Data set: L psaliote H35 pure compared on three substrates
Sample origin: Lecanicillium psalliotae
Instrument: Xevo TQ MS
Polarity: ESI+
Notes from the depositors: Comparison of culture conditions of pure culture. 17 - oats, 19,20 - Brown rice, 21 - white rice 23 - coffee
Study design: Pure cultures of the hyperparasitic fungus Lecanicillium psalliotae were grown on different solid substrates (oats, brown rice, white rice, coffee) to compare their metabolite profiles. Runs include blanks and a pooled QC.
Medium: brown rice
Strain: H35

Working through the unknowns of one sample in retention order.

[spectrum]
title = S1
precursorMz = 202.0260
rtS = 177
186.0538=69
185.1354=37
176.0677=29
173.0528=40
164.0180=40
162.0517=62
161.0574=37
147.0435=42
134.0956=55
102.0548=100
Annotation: Small ions: 102.0548 C4H8NO2+. No formula scored well. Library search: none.

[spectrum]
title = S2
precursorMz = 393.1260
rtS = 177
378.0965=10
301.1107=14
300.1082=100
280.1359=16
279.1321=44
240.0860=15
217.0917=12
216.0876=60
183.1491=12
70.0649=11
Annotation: Small ions: 70.0649 C4H8N+. No formula scored well. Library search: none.

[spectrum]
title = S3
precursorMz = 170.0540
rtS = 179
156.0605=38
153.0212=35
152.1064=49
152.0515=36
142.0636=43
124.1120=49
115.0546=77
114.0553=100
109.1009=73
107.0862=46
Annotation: No formula scored well. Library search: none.

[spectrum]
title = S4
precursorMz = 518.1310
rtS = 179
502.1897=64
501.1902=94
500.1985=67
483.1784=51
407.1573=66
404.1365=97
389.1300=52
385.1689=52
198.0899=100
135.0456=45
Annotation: No formula scored well. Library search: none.

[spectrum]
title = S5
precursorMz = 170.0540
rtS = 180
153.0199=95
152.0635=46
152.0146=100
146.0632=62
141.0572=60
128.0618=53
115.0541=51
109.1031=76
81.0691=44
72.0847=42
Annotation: No formula scored well. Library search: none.

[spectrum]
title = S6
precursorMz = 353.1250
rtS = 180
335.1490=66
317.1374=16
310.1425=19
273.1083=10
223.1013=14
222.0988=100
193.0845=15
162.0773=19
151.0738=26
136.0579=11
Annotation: No formula scored well. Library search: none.

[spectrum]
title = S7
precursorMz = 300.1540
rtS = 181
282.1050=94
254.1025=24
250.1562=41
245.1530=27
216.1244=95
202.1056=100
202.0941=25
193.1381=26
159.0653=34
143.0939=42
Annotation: No formula scored well. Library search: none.

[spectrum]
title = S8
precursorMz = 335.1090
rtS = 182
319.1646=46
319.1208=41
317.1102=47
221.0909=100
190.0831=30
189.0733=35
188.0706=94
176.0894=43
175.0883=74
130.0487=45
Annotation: No formula scored well. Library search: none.

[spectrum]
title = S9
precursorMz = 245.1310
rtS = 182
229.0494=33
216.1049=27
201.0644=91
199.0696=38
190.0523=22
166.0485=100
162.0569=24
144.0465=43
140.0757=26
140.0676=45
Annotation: No formula scored well. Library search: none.

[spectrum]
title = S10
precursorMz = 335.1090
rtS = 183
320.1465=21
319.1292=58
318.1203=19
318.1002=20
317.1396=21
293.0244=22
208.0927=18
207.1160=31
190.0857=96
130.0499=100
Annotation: Best ion formula, uncertain: C12H19N2O9+.

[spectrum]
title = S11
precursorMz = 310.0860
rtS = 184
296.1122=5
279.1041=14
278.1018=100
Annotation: Ranked ion formulas (unconfirmed): C14H17NO5P+ (score 0.14, explains 59%). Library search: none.

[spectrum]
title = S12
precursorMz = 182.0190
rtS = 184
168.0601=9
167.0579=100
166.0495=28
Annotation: Reads as siloxane background ion.

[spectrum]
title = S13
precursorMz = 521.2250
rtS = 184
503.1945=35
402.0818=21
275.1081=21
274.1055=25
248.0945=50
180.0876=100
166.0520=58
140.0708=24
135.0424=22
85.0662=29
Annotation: Small ions: 140.0708 C7H10NO2+. No formula scored well. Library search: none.

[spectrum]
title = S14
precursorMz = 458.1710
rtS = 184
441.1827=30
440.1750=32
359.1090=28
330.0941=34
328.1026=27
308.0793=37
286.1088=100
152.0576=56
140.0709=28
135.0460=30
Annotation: Small ions: 140.0709 C7H10NO2+. No formula scored well. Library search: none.

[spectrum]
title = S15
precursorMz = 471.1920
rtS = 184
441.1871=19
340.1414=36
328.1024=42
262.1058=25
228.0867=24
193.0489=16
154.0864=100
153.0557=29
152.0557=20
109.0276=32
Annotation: Small ions: 153.0557 C8H9O3+. No formula scored well. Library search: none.

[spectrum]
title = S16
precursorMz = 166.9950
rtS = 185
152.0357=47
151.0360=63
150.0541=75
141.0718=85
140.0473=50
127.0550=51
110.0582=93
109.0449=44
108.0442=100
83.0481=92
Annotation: No formula scored well. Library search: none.

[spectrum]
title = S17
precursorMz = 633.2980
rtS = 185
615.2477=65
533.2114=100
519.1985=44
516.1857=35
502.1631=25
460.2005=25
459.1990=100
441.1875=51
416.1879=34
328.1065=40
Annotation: No formula scored well. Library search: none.

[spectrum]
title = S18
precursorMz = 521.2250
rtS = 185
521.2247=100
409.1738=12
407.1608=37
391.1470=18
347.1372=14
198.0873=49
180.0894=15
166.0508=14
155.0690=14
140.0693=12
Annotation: No formula scored well. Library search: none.

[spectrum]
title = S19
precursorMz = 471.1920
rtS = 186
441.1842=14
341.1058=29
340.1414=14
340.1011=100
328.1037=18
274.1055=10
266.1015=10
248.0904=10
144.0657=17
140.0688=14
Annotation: Small ions: 144.0657 C6H10NO3+. No formula scored well. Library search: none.

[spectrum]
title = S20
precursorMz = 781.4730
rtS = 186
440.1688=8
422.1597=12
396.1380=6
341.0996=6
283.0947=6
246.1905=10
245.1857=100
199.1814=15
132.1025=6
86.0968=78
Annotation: Small ions: 132.1025 C6H14NO2+, 86.0968 C5H12N+. No formula scored well. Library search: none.

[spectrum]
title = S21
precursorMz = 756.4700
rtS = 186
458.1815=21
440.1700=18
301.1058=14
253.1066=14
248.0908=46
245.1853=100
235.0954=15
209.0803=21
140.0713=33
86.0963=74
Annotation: Small ions: 140.0713 C7H10NO2+, 86.0963 C5H12N+. No formula scored well. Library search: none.

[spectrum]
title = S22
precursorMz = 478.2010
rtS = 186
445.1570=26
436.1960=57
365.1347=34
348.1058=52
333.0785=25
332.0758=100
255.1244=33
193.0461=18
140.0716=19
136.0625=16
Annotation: Small ions: 140.0716 C7H10NO2+. No formula scored well. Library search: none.

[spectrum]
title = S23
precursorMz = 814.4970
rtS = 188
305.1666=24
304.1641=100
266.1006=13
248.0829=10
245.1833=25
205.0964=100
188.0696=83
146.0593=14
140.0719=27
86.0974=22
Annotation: Small ions: 86.0974 C5H12N+. No formula scored well. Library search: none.

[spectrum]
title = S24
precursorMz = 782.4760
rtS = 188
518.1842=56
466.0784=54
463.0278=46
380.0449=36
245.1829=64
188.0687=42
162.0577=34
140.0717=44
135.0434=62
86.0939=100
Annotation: Small ions: 140.0717 C7H10NO2+. No formula scored well. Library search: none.

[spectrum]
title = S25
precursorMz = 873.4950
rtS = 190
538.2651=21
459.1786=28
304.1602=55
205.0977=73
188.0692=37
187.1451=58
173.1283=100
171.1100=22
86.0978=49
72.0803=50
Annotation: Small ions: 72.0803 C4H10N+. No formula scored well. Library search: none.

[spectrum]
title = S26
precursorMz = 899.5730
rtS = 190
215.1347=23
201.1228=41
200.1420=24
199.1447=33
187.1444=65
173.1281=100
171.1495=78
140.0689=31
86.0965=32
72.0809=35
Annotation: Small ions: 171.1495 C9H19N2O+, 86.0965 C5H12N+, 72.0809 C4H10N+. No formula scored well. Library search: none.

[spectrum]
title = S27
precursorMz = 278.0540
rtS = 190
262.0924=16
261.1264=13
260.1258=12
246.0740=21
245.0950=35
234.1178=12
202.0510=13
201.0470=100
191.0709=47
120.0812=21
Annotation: No formula scored well. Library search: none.

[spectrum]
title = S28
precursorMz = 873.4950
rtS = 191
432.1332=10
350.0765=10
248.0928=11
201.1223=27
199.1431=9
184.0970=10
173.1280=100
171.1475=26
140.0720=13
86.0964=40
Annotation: Small ions: 86.0964 C5H12N+. No formula scored well. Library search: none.

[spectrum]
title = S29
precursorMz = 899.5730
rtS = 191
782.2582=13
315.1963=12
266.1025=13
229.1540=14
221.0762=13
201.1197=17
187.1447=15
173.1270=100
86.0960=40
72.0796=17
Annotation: Small ions: 86.0960 C5H12N+. No formula scored well. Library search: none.

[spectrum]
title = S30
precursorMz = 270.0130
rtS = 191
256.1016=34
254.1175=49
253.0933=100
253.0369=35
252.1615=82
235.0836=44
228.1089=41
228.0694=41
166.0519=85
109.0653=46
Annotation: No formula scored well. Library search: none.

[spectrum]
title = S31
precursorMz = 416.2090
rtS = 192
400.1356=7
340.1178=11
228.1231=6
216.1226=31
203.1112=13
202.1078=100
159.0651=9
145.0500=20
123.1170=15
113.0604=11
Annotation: Small ions: 145.0500 C6H9O4+, 123.1170 C9H15+, 113.0604 C6H9O2+. No formula scored well. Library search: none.

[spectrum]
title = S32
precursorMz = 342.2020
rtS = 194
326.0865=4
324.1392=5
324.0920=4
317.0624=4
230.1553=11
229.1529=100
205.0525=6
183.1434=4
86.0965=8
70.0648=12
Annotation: Small ions: 86.0965 C5H12N+, 70.0648 C4H8N+. No formula scored well. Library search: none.

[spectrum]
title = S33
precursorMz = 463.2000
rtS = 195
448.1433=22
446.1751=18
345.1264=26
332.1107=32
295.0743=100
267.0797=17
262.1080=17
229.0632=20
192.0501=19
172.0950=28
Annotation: Ranked ion formulas (unconfirmed): C22H31N4O5S+ (score 0.13, explains 87%). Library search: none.

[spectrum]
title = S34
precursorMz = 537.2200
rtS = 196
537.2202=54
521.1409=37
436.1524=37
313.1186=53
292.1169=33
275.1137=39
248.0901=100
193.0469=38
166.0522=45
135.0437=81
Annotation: No formula scored well. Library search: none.
